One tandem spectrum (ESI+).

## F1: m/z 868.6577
strong (>30%): 184.073 [C5H15NO4P+] 810.604 [C46H85NO8P+ (C2H6N2 lost)]
medium (5-30%): 868.656 [precursor]
Assignment: Best ion formula, uncertain: C48H91N3O8P+. This ion alone may not settle the call. Confidence 0.51. It comes off at 6.9 min.

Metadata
Organism: Rattus norvegicus
Preparation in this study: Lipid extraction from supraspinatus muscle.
This injection: material: supraspinatus muscle; time: 30 days after surgery; setting: right shoulder; health: rotator cuff tear
Project: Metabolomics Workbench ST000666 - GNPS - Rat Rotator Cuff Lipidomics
